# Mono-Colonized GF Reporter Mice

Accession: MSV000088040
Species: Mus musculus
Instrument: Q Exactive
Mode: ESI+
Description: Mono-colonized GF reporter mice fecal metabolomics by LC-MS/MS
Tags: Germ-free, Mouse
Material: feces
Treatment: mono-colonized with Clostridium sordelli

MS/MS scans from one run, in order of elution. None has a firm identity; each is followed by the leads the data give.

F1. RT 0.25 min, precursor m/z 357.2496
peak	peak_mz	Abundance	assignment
1	357.2498	100	C17H33N4O4+ (precursor)
2	84.0809	29	C5H10N+
3	72.0811	22	C4H10N+
4	70.0655	20	C4H8N+
5	229.1548	20	C11H21N2O3+
6	142.0866	13	C7H12NO2+
7	241.0296	8
8	124.0760	7	C7H10NO+
9	178.9459	7
10	164.9302	7
11	129.1026	7	C6H13N2O+
12	109.0286	7	C6H5O2+
13	144.9874	6
14	152.0708	4	C8H10NO2+
15	180.9045	4
16	80.9481	4
17	298.1763	4	C14H24N3O4+
18	81.0337	4	C5H5O+
19	223.0191	4
20	130.0866	3	C6H12NO2+
21	242.1498	3	C11H20N3O3+
22	162.0503	3	C4H8N3O4+
23	118.0865	3	C5H12NO2+
24	142.9483	3
25	110.0715	3	C5H8N3+
26	230.1587	3
27	170.0815	3	C8H12NO3+
28	244.1293	2	C10H18N3O4+
Best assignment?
Best ion formula, uncertain: C17H33N4O4+. A better scan would help confirm this.

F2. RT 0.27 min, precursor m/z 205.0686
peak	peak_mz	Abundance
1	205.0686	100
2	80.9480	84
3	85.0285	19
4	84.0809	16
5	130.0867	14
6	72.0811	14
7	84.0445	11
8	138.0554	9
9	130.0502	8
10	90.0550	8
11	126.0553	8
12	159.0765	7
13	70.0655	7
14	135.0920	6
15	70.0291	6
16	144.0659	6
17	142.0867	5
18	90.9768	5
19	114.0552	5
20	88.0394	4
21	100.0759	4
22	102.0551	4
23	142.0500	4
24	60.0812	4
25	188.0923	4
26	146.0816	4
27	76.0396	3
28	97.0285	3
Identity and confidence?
Small ions: 159.0765 C6H11N2O3+, 130.0502 C5H8NO3+, 114.0552 C5H8NO2+, 88.0394 C3H6NO2+, 84.0809 C5H10N+, 84.0445 C4H6NO+, 70.0655 C4H8N+, 70.0291 C3H4NO+. Often a marker: 84.0809 (lysine or pipecolate immonium); isomers are possible.

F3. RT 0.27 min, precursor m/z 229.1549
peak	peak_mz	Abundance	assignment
1	229.1548	100	C11H21N2O3+ (precursor)
2	70.0655	17	C4H8N+
3	142.0866	14	C7H12NO2+
4	114.0664	8
5	184.0643	7
6	116.0708	6	C5H10NO2+
7	212.1033	4
8	60.0812	3	C3H10N+
9	166.0977	3
10	184.1085	3
11	194.0818	2
12	98.0602	2	C5H8NO+
13	162.0502	2
14	86.0601	2	C4H8NO+
15	84.0809	1	C5H10N+
16	124.0760	1	C7H10NO+
17	58.0656	1	C3H8N+
18	155.0452	1
19	166.0478	1
20	143.0901	1
21	114.0553	1	C5H8NO2+
22	212.0922	1
23	104.1069	1	C5H14NO+
24	170.0813	1	C8H12NO3+
25	72.0809	1	C4H10N+
26	112.0507	1
27	132.0771	1
28	169.0973	1	C8H13N2O2+
Annotation?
C11H21N2O3+; most likely C11H20N2O3 as [M+H]+. No structure assigned.

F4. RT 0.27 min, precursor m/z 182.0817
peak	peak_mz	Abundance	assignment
1	136.0762	100	C8H10NO+
2	96.0445	50	C5H6NO+
3	87.0442	43	C4H7O2+
4	113.9640	38
5	165.0549	38	C9H9O3+
6	123.0443	33	C7H7O2+
7	182.0817	32	C9H12NO3+ (precursor)
8	119.0495	22	C8H7O+
9	147.0444	20	C9H7O2+
10	104.1071	15
11	137.0463	12	C7H7NO2+•
12	131.9747	11
13	141.9590	9
14	69.0339	9	C4H5O+
15	137.0795	8
16	140.0347	6	C6H6NO3+
17	86.0966	6
18	159.9694	6
19	91.0543	6	C7H7+
20	138.0666	4
21	166.0587	4
22	138.0554	4
23	109.0763	4
24	83.0494	3
25	72.9374	3
26	97.0479	3
27	95.0493	3
28	124.0478	3
Identity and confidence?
[M+H]+ of C9H11NO3; best candidate, uncertain: Tyrosine, NC(Cc1ccc(O)cc1)C(=O)O.
Structure candidates for C9H11NO3 [M+H]+, most likely first: Tyrosine, NC(Cc1ccc(O)cc1)C(=O)O, p=0.68; none of these, p=0.32

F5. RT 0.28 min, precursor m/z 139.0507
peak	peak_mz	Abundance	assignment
1	139.0506	100	C6H7N2O2+ (precursor)
2	121.0399	70	C6H5N2O+
3	80.9481	42
4	95.0605	15	C5H7N2+
5	82.9451	9
6	93.0448	7	C5H5N2+
7	112.0395	7	C5H6NO2+
8	96.0445	4	C5H6NO+
9	122.0432	4
10	74.0967	4
11	111.9686	1
12	97.0398	1
13	68.0498	1
14	84.0810	1
15	98.0603	1
Best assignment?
[M+H]+ of C6H6N2O2; best candidate, uncertain: Urocanic acid, O=C(O)C=Cc1cnc[nH]1.
Structure candidates for C6H6N2O2 [M+H]+, most likely first: Urocanic acid, O=C(O)C=Cc1cnc[nH]1, p=0.65; 2-methanimidoyl-1H-pyrrole-3-carboxylic acid, N=Cc1[nH]ccc1C(=O)O, p=0.04; 2-(1H-pyrimidin-6-ylidene)acetic acid, O=C(O)C=C1C=CN=CN1, p=0.04; none of these, p=0.27

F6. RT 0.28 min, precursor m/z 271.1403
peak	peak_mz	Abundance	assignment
1	271.1404	100	C11H19N4O4+ (precursor)
2	214.0068	67
3	166.0978	65	C8H12N3O+
4	229.1297	29	C9H17N4O3+
5	178.9460	25
6	70.0655	25	C4H8N+
7	114.0665	18	C4H8N3O+
8	116.0708	16	C5H10NO2+
9	122.0715	16	C6H8N3+
10	80.9481	16
11	110.0715	15	C5H8N3+
12	164.9303	13
13	253.1297	13	C11H17N4O3+
14	89.0421	12
15	96.9219	11
16	156.9639	10
17	84.0810	9	C5H10N+
18	156.0766	8	C6H10N3O2+
19	142.9485	8
20	168.1134	7	C8H14N3O+
21	213.0876	7	C9H13N2O4+
22	138.1030	7	C7H12N3+
23	158.0813	6	C7H12NO3+
24	82.9450	6
25	184.1087	6	C8H14N3O2+
26	139.0870	6	C7H11N2O+
27	167.1011	5
28	124.9379	5
What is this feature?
Composition C11H19N4O4+; not identified further. Likely class: Carboxylic acids and derivatives.

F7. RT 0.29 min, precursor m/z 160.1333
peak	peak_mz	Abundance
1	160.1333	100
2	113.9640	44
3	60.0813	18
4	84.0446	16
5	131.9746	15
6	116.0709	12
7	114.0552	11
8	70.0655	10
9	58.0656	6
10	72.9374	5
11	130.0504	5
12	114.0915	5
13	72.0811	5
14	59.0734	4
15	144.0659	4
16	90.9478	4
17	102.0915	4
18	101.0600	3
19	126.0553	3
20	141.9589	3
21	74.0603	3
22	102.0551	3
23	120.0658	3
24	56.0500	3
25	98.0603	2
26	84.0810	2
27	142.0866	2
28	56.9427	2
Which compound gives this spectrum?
Composition C8H18NO2+; not identified further.

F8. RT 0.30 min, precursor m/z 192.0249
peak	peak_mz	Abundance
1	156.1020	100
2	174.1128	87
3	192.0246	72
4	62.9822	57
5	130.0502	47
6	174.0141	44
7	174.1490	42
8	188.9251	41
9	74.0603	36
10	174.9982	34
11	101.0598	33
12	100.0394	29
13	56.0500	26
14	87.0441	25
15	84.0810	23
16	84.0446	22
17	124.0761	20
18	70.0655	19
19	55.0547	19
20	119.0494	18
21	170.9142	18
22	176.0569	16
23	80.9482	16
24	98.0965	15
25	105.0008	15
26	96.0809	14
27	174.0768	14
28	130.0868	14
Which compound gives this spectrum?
Losses from the precursor: NH3 to 174.9982, H2O to 174.0141, C5H7NO3 to 62.9822. Small ions: 100.0394 C4H6NO2+.

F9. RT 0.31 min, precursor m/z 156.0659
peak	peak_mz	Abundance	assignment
1	156.0657	100	C7H10NO3+ (precursor)
2	138.0554	74	C7H8NO2+
3	110.0715	51
4	125.0029	7
5	106.9921	6
6	139.0586	6
7	124.9378	5
8	95.0605	4
9	112.0871	4
10	114.0552	4	C5H8NO2+
11	72.0811	3	C4H10N+
12	111.0749	3
13	70.0654	3
14	97.0078	3
15	85.0762	2
16	79.0215	2
17	111.9686	2
18	111.0556	2
19	111.0443	2
20	113.9640	2
21	84.0446	1
22	83.0605	1
23	111.0918	1
24	112.0395	1
25	128.0345	1
26	82.0653	1
27	84.0809	1
28	57.0452	1
Annotation?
Best ion formula, uncertain: C7H10NO3+. This spectrum alone may not be enough to confirm it.

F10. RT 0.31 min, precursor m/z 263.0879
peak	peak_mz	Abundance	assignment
1	84.0809	100	C5H10N+
2	127.0869	59	C6H11N2O+
3	130.0502	54	C5H8NO3+
4	84.0446	41	C4H6NO+
5	164.9303	40
6	130.0866	31	C6H12NO2+
7	70.0654	27	C4H8N+
8	148.0607	27	C5H10NO4+
9	70.0291	27	C3H4NO+
10	102.0551	24	C4H8NO2+
11	246.1337	21
12	147.1130	21	C6H15N2O2+
13	85.0285	21	C4H5O2+
14	246.0873	20
15	204.0873	20	C8H14NO5+
16	174.1029	18
17	129.1027	17	C6H13N2O+
18	133.0763	16	C8H9N2+
19	58.0656	16	C3H8N+
20	88.0394	15	C3H6NO2+
21	86.0966	15	C5H12N+
22	150.0552	15	C8H8NO2+
23	200.0560	15	C8H10NO5+
24	72.0811	15	C4H10N+
25	199.1081	15
26	186.0765	14	C8H12NO4+
27	182.0450	14	C8H8NO4+
28	246.0975	12
What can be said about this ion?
[M+H]+ of C9H14N2O7; a weak lead is Asp-Glu, NC(CC(=O)O)C(=O)NC(CCC(=O)O)C(=O)O or something close to it.

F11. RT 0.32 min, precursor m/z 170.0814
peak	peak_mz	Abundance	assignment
1	170.0814	100	C8H12NO3+ (precursor)
2	126.0553	23	C6H8NO2+
3	100.1122	22
4	152.0820	9
5	142.1468	7
6	152.0710	7	C8H10NO2+
7	70.0655	7	C4H8N+
8	130.0867	5
9	72.0811	5	C4H10N+
10	130.0504	5	C5H8NO3+
11	84.0446	4	C4H6NO+
12	84.0810	3	C5H10N+
13	81.0337	3	C5H5O+
14	89.0711	2
15	86.0966	2	C5H12N+
16	128.0708	2	C6H10NO2+
17	100.0757	2	C5H10NO+
18	154.0975	2
19	124.0874	2
20	110.0604	2	C6H8NO+
21	111.0442	2	C6H7O2+
22	109.0650	2	C7H9O+
23	125.1077	2
24	126.9557	2
25	147.9454	1
26	72.0447	1	C3H6NO+
27	112.0759	1	C6H10NO+
28	126.0916	1	C7H12NO+
Which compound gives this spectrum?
Best ion formula, uncertain: C8H12NO3+.

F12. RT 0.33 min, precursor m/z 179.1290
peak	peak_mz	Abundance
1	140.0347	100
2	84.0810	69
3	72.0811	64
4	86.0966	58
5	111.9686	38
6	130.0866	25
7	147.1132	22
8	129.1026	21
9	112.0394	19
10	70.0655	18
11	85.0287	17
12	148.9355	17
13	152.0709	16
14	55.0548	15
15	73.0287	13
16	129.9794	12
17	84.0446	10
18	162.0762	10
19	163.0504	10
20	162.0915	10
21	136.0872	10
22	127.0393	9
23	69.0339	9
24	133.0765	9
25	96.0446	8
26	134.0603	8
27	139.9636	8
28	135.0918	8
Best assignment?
Small ions: 135.0918 C8H11N2+, 84.0810 C5H10N+, 72.0811 C4H10N+, 70.0655 C4H8N+. Often a marker: 84.0810 (lysine or pipecolate immonium), 70.0655 (proline immonium); isomers are possible.

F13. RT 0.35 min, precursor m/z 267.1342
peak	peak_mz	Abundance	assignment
1	267.1341	100	C13H19N2O4+ (precursor)
2	84.0809	35	C5H10N+
3	137.0462	30
4	130.0866	21	C6H12NO2+
5	126.0917	11	C7H12NO+
6	96.0445	10	C5H6NO+
7	152.0569	10
8	86.0965	7	C5H12N+
9	172.0970	5	C8H14NO3+
10	60.0449	4	C2H6NO+
11	85.0649	4	C5H9O+
12	118.0864	3	C5H12NO2+
13	110.0714	2
14	70.0655	2	C4H8N+
15	225.1236	2	C11H17N2O3+
16	154.0863	2	C8H12NO2+
17	152.0321	2
18	110.0966	2	C7H12N+
19	67.0547	2	C5H7+
20	131.0898	2
21	249.1229	2	C13H17N2O3+
22	197.0561	2	C8H9N2O4+
23	251.1017	2	C12H15N2O4+
24	114.0664	2
25	179.1181	1
26	128.1073	1
27	224.0896	1
28	85.0843	1
Which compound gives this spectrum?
Composition C13H19N2O4+; not identified further. Likely class: Carboxylic acids and derivatives. A better scan would help confirm this.
Structure candidates for C13H18N2O4 [M+H]+, most likely first: CC(=O)NC(CCCCn1ccc(=O)cc1)C(=O)O (in silico), p=0.10; CC(=O)NC(CCCC[n+]1cccc(O)c1)C(=O)[O-] (in silico), p=0.03; none of these, p=0.87

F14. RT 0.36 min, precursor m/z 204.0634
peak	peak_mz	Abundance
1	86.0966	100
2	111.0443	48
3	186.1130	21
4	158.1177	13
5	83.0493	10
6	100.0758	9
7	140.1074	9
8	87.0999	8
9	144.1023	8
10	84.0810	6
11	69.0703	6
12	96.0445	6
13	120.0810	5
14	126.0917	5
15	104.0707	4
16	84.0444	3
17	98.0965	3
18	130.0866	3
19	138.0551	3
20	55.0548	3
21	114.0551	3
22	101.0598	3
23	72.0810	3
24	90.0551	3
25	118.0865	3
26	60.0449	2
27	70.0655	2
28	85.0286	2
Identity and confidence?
Best ion formula, uncertain: C6H10N3O5+. May be an in-source fragment. Much of the strong signal is not assigned to this ion.

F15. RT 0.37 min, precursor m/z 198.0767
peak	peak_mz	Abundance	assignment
1	198.0767	100	C9H12NO4+ (precursor)
2	126.0553	13	C6H8NO2+
3	152.0821	9
4	87.0442	9	C4H7O2+
5	138.0668	8	C8H10O2+•
6	112.0393	8	C5H6NO2+
7	180.1138	8
8	128.9510	8
9	70.0654	8	C4H8N+
10	84.0808	7	C5H10N+
11	74.0968	7
12	114.0666	6
13	152.0708	6	C8H10NO2+
14	125.0713	6
15	180.0771	6
16	110.0715	6
17	182.0817	5
18	181.0264	5
19	180.0658	5	C9H10NO3+
20	125.0028	5
21	140.0710	5	C7H10NO2+
22	181.0976	5
23	153.1026	5
24	110.0603	5	C6H8NO+
25	95.0605	4
26	130.0505	4	C5H8NO3+
27	182.0927	4
28	170.0812	4	C8H12NO3+
Which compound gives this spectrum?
Best ion formula, uncertain: C9H12NO4+.
Structure candidates for C9H11NO4 [M+H]+, most likely first: alapyridaine, CC(C(=O)[O-])[n+]1cc(O)ccc1CO, p=0.09; 1-(2-methylprop-2-enoyl)-5-oxopyrrolidine-2-carboxylic acid, C=C(C)C(=O)N1C(=O)CCC1C(=O)O, p=0.07; none of these, p=0.84

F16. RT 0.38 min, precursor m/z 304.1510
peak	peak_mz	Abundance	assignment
1	187.1081	100	C8H15N2O3+
2	72.0811	66	C4H10N+
3	128.0709	57	C6H10NO2+
4	84.0810	42	C5H10N+
5	86.0966	34	C5H12N+
6	121.0651	25	C8H9O+
7	70.0655	19	C4H8N+
8	141.0663	18	C6H9N2O2+
9	129.1026	18	C6H13N2O+
10	116.0708	15	C5H10NO2+
11	173.1287	15	C8H17N2O2+
12	133.0611	14	C4H9N2O3+
13	118.0865	13	C5H12NO2+
14	159.0765	12	C6H11N2O3+
15	84.0445	11	C4H6NO+
16	130.0867	11	C6H12NO2+
17	215.1029	11	C9H15N2O4+
18	102.0551	11	C4H8NO2+
19	147.0768	10	C5H11N2O3+
20	143.1183	10	C7H15N2O+
21	187.0718	10	C7H11N2O4+
22	110.0714	9	C5H8N3+
23	70.0292	9	C3H4NO+
24	130.0502	9	C5H8NO3+
25	90.0550	8	C3H8NO2+
26	141.1026	8	C7H13N2O+
27	90.9766	8
28	176.0660	7	C5H10N3O4+
Which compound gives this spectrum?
C12H22N3O6+; most likely C12H21N3O6 as [M+H]+. No structure assigned. Likely class: Carboxylic acids and derivatives. A better scan would help confirm this.

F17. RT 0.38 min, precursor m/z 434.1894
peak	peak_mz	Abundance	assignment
1	434.1891	100	C17H32N5O4S2+ (precursor)
2	169.0973	55	C8H13N2O2+
3	201.0697	34
4	72.0811	28	C4H10N+
5	127.0869	25	C6H11N2O+
6	323.1570	14	C12H27N4O2S2+
7	70.0654	11	C4H8N+
8	416.1785	9	C17H30N5O3S2+
9	112.0395	8	C5H6NO2+
10	306.1302	7	C12H24N3O2S2+
11	112.1123	6	C7H14N+
12	240.1707	6	C12H22N3O2+
13	272.1426	6	C12H22N3O2S+
14	151.0868	6	C8H11N2O+
15	84.0809	5	C5H10N+
16	159.0587	5	C6H11N2OS+
17	170.1006	5
18	257.1971	5	C12H25N4O2+
19	183.1131	5	C9H15N2O2+
20	110.0966	5	C7H12N+
21	235.0569	5
22	129.1388	4	C7H17N2+
23	392.1783	4	C15H30N5O3S2+
24	266.0993	4	C9H20N3O2S2+
25	202.0735	3
26	58.0656	3	C3H8N+
27	86.0965	3	C5H12N+
28	374.1682	3	C15H28N5O2S2+
What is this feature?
C17H32N5O4S2+; most likely C17H31N5O4S2 as [M+H]+. No structure assigned. Likely class: Carboxylic acids and derivatives.

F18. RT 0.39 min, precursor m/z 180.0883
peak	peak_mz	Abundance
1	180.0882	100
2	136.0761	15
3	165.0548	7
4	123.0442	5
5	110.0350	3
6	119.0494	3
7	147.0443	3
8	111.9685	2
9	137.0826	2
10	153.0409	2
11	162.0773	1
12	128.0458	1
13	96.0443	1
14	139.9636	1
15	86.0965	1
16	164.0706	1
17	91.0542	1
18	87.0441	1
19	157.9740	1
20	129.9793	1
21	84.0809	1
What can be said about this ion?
Best ion formula, uncertain: C7H10N5O+.

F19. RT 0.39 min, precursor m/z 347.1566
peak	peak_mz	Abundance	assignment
1	72.0811	100	C4H10N+
2	86.0965	74	C5H12N+
3	185.0560	61	C7H9N2O4+
4	88.0394	47	C3H6NO2+
5	231.0612	43	C8H11N2O6+
6	70.0291	41	C3H4NO+
7	118.0864	38	C5H12NO2+
8	235.0925	33	C8H15N2O6+
9	230.0773	33	C8H12N3O5+
10	158.0449	33	C6H8NO4+
11	157.0609	31	C6H9N2O3+
12	217.0820	28	C8H13N2O5+
13	84.0809	26	C5H10N+
14	130.0502	25	C5H8NO3+
15	284.1241	23	C12H18N3O5+
16	266.1139	22	C12H16N3O4+
17	203.0668	19	C7H11N2O5+
18	115.0504	18	C4H7N2O2+
19	152.0707	16	C8H10NO2+
20	141.1025	15	C7H13N2O+
21	144.0658	14	C6H10NO3+
22	87.0554	13	C3H7N2O+
23	187.1079	13	C8H15N2O3+
24	159.0766	12	C6H11N2O3+
25	312.1187	10	C13H18N3O6+
26	229.1180	10	C10H17N2O4+
27	70.0655	10	C4H8N+
28	175.1083	9	C7H15N2O3+
Which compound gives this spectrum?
C13H23N4O7+; most likely C13H22N4O7 as [M+H]+. No structure assigned.
Structure candidates for C13H22N4O7 [M+H]+, most likely first: Asp-Asn-Val, CC(C)C(NC(=O)C(CC(N)=O)NC(=O)C(N)CC(=O)O)C(=O)O, p=0.07; Asn-Asp-Val, CC(C)C(NC(=O)C(CC(=O)O)NC(=O)C(N)CC(N)=O)C(=O)O, p=0.06; none of these, p=0.87
